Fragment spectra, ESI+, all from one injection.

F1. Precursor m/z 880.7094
• 124.9999 → 2,
• 184.0735 → 44 (C5H15NO4P+),
• 185.0770 → 8,
• 186.0779 → 2,
• 880.7112 → 100 (precursor)
Call: A weak lead: PC O-44:4, C52H98NO7P, [M+H]+. This scan alone may not settle the call. (p = 0.64). RT 64.5 min.

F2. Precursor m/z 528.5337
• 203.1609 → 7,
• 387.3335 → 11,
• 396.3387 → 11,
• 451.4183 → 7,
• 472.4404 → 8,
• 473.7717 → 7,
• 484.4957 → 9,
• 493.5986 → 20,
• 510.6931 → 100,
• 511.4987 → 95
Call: Ion formula probably C33H70NO3+. This scan alone may not settle the call. Some main peaks are unassigned, so the spectrum may be mixed. RT 64.8 min.

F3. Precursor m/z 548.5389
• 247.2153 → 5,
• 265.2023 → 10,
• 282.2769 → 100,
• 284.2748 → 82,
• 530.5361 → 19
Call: Ion formula probably C36H70NO2+. RT 64.5 min.

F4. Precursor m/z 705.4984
• 184.0733 → 13,
• 327.0779 → 100 (C18H16O4P+),
• 328.0815 → 5,
• 453.2187 → 87 (C27H34O4P+),
• 454.2226 → 7,
• 579.3599 → 45 (C36H52O4P+ (loss of C9H18)),
• 580.3636 → 5,
• 705.5007 → 12 (precursor)
Call: Ion formula probably C45H70O4P+. (p = 0.67). RT 64.9 min.
Candidates for C45H69O4P [M+H]+, with the chance of each: tris(2-nonylphenyl) phosphate, CCCCCCCCCc1ccccc1OP(=O)(Oc1ccccc1CCCCCCCCC)Oc1ccccc1CCCCCCCCC 0.09 | tris[2-(7-methyloctyl)phenyl] phosphate, CC(C)CCCCCCc1ccccc1OP(=O)(Oc1ccccc1CCCCCCC(C)C)Oc1ccccc1CCCCCCC(C)C 0.07 | tris(4-nonylphenyl) phosphate, CCCCCCCCCc1ccc(OP(=O)(Oc2ccc(CCCCCCCCC)cc2)Oc2ccc(CCCCCCCCC)cc2)cc1 0.07 | CCCCCCC(C)(C)c1ccc(OP(=O)(Oc2ccc(C(C)(C)CCCCCC)cc2)Oc2ccc(C(C)(C)CCCCCC)cc2)cc1 (in silico) 0.04 | other 0.73

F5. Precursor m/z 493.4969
• 95.0852 → 23 (C7H11+),
• 97.1009 → 17 (C7H13+),
• 109.1010 → 17 (C8H13+),
• 111.1167 → 11 (C8H15+),
• 123.1167 → 11 (C9H15+),
• 139.1118 → 7 (C9H15O+),
• 149.1324 → 6 (C11H17+),
• 439.4508 → 65 (C29H59O2+ (loss of C4H6)),
• 440.4546 → 11,
• 493.4981 → 100 (precursor)
Call: Ion formula probably C33H65O2+. This scan alone may not settle the call. (p = 0.71). RT 64.8 min.

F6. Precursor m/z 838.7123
• 280.3000 → 21 (C19H38N+),
• 281.3033 → 12,
• 292.3001 → 100 (C20H38N+),
• 293.3031 → 67,
• 310.3104 → 9 (C20H40NO+),
• 311.3139 → 6,
• 656.6299 → 23,
• 659.6529 → 21,
• 661.6693 → 10,
• 780.6227 → 13
Call: A weak lead: HexCer 44:2;O2, C50H95NO8, [M+H]+. (p = 0.58). RT 64.4 min.

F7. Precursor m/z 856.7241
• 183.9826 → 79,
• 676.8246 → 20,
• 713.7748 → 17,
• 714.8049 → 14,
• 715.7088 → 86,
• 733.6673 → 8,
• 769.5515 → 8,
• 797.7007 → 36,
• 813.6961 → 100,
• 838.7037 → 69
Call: Ion formula probably C50H98NO9+. This scan alone may not settle the call. Some main peaks are unassigned, so the spectrum may be mixed. RT 64.3 min.

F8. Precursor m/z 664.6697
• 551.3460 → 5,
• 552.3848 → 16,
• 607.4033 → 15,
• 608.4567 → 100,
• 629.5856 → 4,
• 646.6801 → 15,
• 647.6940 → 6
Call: Reads as inorganic or metal-containing ion. This scan alone may not settle the call. (p = 0.78). RT 64.1 min.

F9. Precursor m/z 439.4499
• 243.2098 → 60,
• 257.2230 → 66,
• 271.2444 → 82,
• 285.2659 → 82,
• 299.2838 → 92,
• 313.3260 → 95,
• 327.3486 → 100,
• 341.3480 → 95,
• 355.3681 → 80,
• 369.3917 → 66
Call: Composition C29H59O2+; not identified further. This scan alone may not settle the call. Some main peaks are unassigned, so the spectrum may be mixed. RT 64.8 min.

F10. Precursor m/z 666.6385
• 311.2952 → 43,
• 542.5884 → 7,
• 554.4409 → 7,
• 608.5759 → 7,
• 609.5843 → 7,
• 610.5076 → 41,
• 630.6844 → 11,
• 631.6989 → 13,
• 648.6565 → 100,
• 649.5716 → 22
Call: Ion formula probably C42H84NO4+. Some main peaks are unassigned, so the spectrum may be mixed. RT 64.6 min.

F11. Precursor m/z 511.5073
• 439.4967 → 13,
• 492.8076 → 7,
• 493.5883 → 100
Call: Reads as inorganic or metal-containing ion. (p = 0.80). RT 64.8 min.

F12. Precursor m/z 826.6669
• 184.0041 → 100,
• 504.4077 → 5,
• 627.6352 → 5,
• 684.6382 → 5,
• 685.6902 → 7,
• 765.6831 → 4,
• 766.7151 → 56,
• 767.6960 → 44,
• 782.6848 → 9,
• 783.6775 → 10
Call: Ion formula probably C48H93NO7P+. This ion alone may not settle the call. RT 64.2 min.

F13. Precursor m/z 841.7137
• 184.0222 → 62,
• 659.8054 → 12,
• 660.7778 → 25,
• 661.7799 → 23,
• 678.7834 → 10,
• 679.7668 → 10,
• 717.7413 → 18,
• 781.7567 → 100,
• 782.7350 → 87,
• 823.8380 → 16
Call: Composition C49H98N2O6P+; not identified further. This scan alone may not settle the call. Some main peaks are unassigned, so the spectrum may be mixed. RT 64.6 min.

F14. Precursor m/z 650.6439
• 266.2845 → 15 (C18H36N+),
• 268.2999 → 15 (C18H38N+),
• 284.2947 → 33 (C18H38NO+),
• 302.3052 → 7 (C18H40NO2+),
• 366.3730 → 3,
• 614.6234 → 7 (C42H80NO+ (loss of 2 H2O)),
• 632.6341 → 100 (C42H82NO2+ (loss of H2O))
Call: A weak lead: Cer 42:1;O2, C42H83NO3, [M+H]+. (p = 0.67). RT 64.3 min.

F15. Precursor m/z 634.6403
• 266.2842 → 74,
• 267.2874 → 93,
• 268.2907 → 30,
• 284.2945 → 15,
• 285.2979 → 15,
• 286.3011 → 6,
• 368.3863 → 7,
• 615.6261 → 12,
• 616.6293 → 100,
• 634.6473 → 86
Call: Ion formula probably C42H82NO2+. What was isolated is the M+2 isotope of that ion. RT 64.1 min.

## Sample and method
Source: Homo sapiens
Instrument: LTQ Orbitrap Velos
Study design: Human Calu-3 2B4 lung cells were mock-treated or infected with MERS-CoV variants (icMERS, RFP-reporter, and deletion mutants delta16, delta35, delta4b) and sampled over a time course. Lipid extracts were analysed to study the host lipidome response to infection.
Treatment: mock infection
Material: Calu-3 2B4 cells
Method: lipidomics, positive mode
Time: 3 hours
Title: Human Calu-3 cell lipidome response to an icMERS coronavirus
